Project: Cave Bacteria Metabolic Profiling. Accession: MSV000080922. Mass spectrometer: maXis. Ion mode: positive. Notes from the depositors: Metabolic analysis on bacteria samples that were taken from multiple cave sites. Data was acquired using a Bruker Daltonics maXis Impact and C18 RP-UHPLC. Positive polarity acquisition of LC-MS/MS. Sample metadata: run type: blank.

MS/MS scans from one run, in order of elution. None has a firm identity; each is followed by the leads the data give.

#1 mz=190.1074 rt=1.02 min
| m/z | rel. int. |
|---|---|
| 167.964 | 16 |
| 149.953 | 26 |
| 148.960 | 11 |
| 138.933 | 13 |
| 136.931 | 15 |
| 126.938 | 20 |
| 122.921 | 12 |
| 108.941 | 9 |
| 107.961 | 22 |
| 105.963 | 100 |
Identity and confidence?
Best ion formula, uncertain: C8H16NO4+. The call may need more than this one scan. Much of the strong signal is not assigned to this ion.

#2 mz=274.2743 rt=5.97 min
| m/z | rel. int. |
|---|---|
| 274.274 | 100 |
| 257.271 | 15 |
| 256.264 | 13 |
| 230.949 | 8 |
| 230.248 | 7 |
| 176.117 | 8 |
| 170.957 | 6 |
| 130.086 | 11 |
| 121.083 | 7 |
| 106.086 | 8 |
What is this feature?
Precursor loses H2O to 256.264. Best ion formula, uncertain: C16H36NO2+.

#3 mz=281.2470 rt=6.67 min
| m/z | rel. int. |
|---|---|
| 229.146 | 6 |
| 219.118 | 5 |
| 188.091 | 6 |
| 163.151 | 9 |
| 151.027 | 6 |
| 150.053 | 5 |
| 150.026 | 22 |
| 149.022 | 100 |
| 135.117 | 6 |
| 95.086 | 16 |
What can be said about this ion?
Low-mass fragments fit 95.086 C7H11+.

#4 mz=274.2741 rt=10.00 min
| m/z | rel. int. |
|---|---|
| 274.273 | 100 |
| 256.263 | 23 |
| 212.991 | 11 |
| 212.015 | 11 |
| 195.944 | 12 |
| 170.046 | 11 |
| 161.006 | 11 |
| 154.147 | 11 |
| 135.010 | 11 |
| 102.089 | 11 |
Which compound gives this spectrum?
Precursor loses H2O to 256.263. Best ion formula, uncertain: C16H36NO2+.

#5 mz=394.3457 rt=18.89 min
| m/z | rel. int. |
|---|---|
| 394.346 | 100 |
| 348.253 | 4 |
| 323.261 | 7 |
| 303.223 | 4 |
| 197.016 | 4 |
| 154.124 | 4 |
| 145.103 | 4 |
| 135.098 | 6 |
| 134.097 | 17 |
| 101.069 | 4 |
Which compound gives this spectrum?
Best ion formula, uncertain: C28H44N+. A better scan would help confirm this.

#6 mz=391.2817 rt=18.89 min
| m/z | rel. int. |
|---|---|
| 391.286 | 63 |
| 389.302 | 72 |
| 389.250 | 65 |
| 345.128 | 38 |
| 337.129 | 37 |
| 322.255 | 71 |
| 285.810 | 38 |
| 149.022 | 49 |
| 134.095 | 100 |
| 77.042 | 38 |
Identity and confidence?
Best ion formula, uncertain: C24H39O4+. A better scan would help confirm this. Much of the strong signal is not assigned to this ion.
